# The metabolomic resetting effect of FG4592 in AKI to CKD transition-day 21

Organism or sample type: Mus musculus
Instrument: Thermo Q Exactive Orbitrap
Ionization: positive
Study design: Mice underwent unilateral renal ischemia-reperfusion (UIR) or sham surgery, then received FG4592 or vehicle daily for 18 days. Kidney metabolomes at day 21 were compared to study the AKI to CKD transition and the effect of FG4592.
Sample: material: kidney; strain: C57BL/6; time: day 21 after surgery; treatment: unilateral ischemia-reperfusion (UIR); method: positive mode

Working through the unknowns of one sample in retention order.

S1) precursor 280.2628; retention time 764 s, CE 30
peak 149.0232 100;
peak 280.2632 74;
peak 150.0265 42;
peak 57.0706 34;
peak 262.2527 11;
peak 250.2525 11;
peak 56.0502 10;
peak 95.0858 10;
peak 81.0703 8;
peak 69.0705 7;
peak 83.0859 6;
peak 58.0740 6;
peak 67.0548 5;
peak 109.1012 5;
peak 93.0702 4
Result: Ion formula probably C18H34NO+.

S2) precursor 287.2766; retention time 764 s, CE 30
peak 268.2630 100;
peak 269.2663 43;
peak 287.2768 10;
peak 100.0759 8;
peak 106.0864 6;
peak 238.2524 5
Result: C17H36NO2+; most likely C17H35NO2 as [M+H]+. No structure assigned. Class: Organooxygen compounds. What was isolated is the M+1 isotope of that ion.

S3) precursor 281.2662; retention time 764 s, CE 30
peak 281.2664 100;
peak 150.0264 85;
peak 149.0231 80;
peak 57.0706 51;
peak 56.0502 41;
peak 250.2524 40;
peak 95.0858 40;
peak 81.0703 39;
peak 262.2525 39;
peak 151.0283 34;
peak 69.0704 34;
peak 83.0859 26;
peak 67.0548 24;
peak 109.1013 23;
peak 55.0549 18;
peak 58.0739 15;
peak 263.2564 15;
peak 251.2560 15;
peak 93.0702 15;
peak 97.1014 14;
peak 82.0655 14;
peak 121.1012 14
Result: Ion formula probably C18H34NO+. What was isolated is the M+1 isotope of that ion.

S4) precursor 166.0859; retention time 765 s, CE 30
peak 120.0808 100 <C8H10N+ (CH2O2 lost)>;
peak 142.9667 36;
peak 166.0858 9 <C9H12NO2+ precursor>;
peak 121.0842 5
Result: The ion is C9H12NO2+. Class: Carboxylic acids and derivatives. A better scan would help confirm this.

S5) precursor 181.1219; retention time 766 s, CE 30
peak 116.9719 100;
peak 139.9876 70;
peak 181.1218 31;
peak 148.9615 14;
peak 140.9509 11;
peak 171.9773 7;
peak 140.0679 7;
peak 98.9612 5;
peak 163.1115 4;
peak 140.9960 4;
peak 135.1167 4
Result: Ion formula probably C11H17O2+. This spectrum alone may not be enough to confirm it. Much of the strong signal is not assigned to this ion. The spectrum may be mixed.

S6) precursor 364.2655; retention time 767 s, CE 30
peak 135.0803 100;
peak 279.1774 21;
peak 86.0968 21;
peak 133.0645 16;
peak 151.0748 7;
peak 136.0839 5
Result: Fragments with one fitting formula: 135.0803 C9H11O+, 86.0968 C5H12N+. Tentative formulas, best first: C22H38NOS+ (65% of fragment height).

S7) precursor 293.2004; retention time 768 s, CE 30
peak 293.2007 100 <C20H25N2+ precursor>;
peak 275.1997 4;
peak 81.0702 3 <C6H9+>;
peak 133.1009 3 <C10H13+>;
peak 221.1066 3 <C15H13N2+ (C5H12 lost)>;
peak 149.0956 3;
peak 119.0854 3 <C9H11+>;
peak 151.1114 3;
peak 107.0858 3 <C8H11+>;
peak 95.0858 2 <C7H11+>;
peak 121.1011 1 <C9H13+>;
peak 109.1013 1 <C8H13+>;
peak 95.0494 1;
peak 109.0648 1;
peak 163.1118 1;
peak 86.0605 1;
peak 83.0857 1 <C6H11+>;
peak 93.0702 1 <C7H9+>;
peak 97.0649 1;
peak 177.1269 1;
peak 67.0548 1 <C5H7+>;
peak 147.1168 1 <C11H15+>
Result: The ion is C20H25N2+. A better scan would help confirm this.

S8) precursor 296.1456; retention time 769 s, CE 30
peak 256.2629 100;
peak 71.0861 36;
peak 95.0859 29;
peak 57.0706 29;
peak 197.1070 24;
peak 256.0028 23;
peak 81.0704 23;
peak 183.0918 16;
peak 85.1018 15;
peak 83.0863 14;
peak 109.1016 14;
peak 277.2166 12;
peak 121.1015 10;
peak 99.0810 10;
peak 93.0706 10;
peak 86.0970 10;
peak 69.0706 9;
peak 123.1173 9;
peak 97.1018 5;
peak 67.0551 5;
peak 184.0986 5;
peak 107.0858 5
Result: Fragments with one fitting formula: 123.1173 C9H15+, 121.1015 C9H13+, 109.1016 C8H13+, 99.0810 C6H11O+, 97.1018 C7H13+, 95.0859 C7H11+, 86.0970 C5H12N+, 85.1018 C6H13+, 81.0704 C6H9+, 71.0861 C5H11+.

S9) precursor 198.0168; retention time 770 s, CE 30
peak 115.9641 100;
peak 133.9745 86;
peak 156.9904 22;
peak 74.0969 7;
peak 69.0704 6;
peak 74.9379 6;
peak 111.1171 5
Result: No annotation.

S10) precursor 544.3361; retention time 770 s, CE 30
peak 146.9816 100 <C2H5NaO4P+>;
peak 184.0732 51;
peak 339.2890 46 <C21H39O3+>;
peak 86.0968 31 <C5H12N+>;
peak 104.1072 31 <C5H14NO+>;
peak 485.2636 19 <C23H43NaO7P+ (C3H9N lost)>;
peak 340.2928 5
Result: Probably LPC 18:1, C26H52NO7P, as [M+Na]+.

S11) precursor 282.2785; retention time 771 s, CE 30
peak 119.0492 100;
peak 282.2791 48 <C18H36NO+ precursor>;
peak 83.0860 35 <C6H11+>;
peak 57.0706 32 <C4H9+>;
peak 97.1015 29 <C7H13+>;
peak 95.0857 24 <C7H11+>;
peak 69.0705 24 <C5H9+>;
peak 109.1014 20 <C8H13+>;
peak 81.0703 20 <C6H9+>;
peak 121.1014 19 <C9H13+>;
peak 111.1170 18 <C8H15+>;
peak 149.1321 16 <C11H17+>;
peak 151.0285 16;
peak 136.0616 16;
peak 150.0263 15;
peak 135.1167 13 <C10H15+>;
peak 71.0861 13 <C5H11+>;
peak 247.2411 13;
peak 198.1149 12;
peak 85.1016 11 <C6H13+>;
peak 264.2679 11 <C18H34N+ (H2O lost)>;
peak 114.0914 10 <C6H12NO+>
Result: The ion is C18H36NO+.

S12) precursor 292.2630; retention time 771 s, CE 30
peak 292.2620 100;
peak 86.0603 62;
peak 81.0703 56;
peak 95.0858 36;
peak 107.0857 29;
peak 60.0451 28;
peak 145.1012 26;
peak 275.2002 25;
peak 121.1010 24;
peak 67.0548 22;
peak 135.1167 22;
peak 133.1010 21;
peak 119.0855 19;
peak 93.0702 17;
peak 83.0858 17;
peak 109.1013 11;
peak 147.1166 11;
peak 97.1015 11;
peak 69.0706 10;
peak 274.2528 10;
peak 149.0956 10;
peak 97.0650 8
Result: Losses from the precursor: H2O to 274.2528. Fragments with one fitting formula: 147.1166 C11H15+, 135.1167 C10H15+, 133.1010 C10H13+, 121.1010 C9H13+, 119.0855 C9H11+, 109.1013 C8H13+, 107.0857 C8H11+, 97.1015 C7H13+, 97.0650 C6H9O+, 95.0858 C7H11+, 93.0702 C7H9+, 86.0603 C4H8NO+, 83.0858 C6H11+, 81.0703 C6H9+, 67.0548 C5H7+.

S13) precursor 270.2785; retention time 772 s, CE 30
peak 270.2789 100 <C17H36NO+ precursor>;
peak 88.0761 3 <C4H10NO+>;
peak 215.1065 3;
peak 57.0706 2 <C4H9+>;
peak 95.0860 2 <C7H11+>;
peak 69.0705 1 <C5H9+>;
peak 81.0702 1 <C6H9+>;
peak 226.1224 1;
peak 97.1015 1 <C7H13+>;
peak 109.1011 1 <C8H13+>;
peak 105.0701 1;
peak 71.0860 1 <C5H11+>;
peak 240.2686 1 <C16H34N+ (CH2O lost)>;
peak 60.0450 1 <C2H6NO+>;
peak 83.0857 1 <C6H11+>;
peak 203.1032 1;
peak 123.1165 1 <C9H15+>
Result: C17H36NO+; most likely C17H35NO as [M+H]+. No structure assigned.

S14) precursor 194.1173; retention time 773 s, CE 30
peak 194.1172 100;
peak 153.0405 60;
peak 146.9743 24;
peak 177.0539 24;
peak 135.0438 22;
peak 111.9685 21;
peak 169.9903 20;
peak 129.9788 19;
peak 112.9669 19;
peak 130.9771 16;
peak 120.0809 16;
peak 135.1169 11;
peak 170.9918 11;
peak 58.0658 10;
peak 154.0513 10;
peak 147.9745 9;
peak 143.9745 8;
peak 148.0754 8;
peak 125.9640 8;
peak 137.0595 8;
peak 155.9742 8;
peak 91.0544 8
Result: The ion is C11H16NO2+.

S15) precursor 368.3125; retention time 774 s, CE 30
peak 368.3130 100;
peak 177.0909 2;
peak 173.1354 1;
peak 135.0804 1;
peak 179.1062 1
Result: The ion is C20H43NNaO3+. This ion alone may not settle the call.

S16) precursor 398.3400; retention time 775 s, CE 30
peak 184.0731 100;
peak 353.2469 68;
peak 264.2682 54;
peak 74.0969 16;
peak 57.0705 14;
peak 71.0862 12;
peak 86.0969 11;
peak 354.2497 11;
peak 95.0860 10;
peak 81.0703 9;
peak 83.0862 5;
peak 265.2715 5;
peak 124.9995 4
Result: Fragments with one fitting formula: 95.0860 C7H11+, 86.0969 C5H12N+, 81.0703 C6H9+, 74.0969 C4H12N+, 71.0862 C5H11+, 57.0705 C4H9+.

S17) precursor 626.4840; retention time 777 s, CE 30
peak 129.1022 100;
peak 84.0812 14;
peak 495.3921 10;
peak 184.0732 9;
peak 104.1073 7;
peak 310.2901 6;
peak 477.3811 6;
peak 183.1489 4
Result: Fragments with one fitting formula: 129.1022 C6H13N2O+, 104.1073 C5H14NO+, 84.0812 C5H10N+.

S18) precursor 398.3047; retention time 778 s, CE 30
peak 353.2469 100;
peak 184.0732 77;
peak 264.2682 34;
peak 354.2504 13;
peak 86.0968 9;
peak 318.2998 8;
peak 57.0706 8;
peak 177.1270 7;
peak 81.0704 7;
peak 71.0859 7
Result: Fragments with one fitting formula: 86.0968 C5H12N+, 81.0704 C6H9+, 71.0859 C5H11+.

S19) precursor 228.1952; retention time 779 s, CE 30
peak 163.9646 100;
peak 95.0858 91 <C7H11+>;
peak 109.1013 68 <C8H13+>;
peak 119.9751 68;
peak 175.1478 57 <C13H19+ (2 H2O + NH3 lost)>;
peak 83.0859 48 <C6H11+>;
peak 134.9622 42;
peak 181.9750 38;
peak 81.0703 35 <C6H9+>;
peak 97.1015 32 <C7H13+>;
peak 186.9807 23;
peak 116.9515 22;
peak 193.1586 21 <C13H21O+ (H2O + NH3 lost)>;
peak 118.9674 21;
peak 67.0547 20 <C5H7+>;
peak 135.9701 20;
peak 69.0704 19 <C5H9+>;
peak 133.1008 19 <C10H13+ (C3H13NO2 lost)>;
peak 141.9832 18;
peak 117.9598 17;
peak 181.9510 17;
peak 142.9911 15
Result: The ion is C13H26NO2+.

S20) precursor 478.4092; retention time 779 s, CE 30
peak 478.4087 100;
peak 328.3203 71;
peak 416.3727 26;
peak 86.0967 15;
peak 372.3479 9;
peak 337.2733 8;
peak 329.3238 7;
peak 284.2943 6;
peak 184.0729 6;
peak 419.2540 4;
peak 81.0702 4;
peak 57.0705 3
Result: Tentative formulas, best first: C26H56NO6+ (70% of fragment height). Under C26H56NO6+: assigned ions: 416.3727 C24H50NO4+, 372.3479 C22H46NO3+, 328.3203 C20H42NO2+, 284.2943 C18H38NO+, 81.0702 C6H9+, 57.0705 C4H9+.

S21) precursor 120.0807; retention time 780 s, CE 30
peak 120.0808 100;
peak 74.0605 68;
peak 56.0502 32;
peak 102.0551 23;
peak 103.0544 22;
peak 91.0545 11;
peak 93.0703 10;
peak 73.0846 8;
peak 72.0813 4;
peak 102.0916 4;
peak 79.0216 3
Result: The ion is C8H10N+. May be an in-source fragment. The spectrum may be mixed.

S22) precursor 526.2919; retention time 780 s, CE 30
peak 341.3042 100 <C21H41O3+>;
peak 88.0396 49 <C3H6NO2+>;
peak 184.0731 39 <C5H15NO4P+>;
peak 104.1072 29 <C5H14NO+>;
peak 155.0101 29 <C3H8O5P+>;
peak 385.2729 28;
peak 106.0500 22 <C3H8NO3+>;
peak 67.0548 18 <C5H7+>;
peak 95.0858 18 <C7H11+>;
peak 93.0702 17 <C7H9+>;
peak 81.0703 17 <C6H9+>;
peak 342.3073 15;
peak 79.0547 14 <C6H7+>;
peak 91.0545 14 <C7H7+>;
peak 119.0855 10 <C9H11+>;
peak 109.1012 10 <C8H13+>;
peak 173.0208 9 <C3H10O6P+>;
peak 105.0700 9 <C8H9+>;
peak 107.0857 9 <C8H11+>;
peak 354.3016 9 <C21H40NO3+>;
peak 71.0860 9 <C5H11+>;
peak 131.0856 8 <C10H11+>
Result: Ion formula probably C27H45NO7P+. A better scan would help confirm this. The spectrum may be mixed.
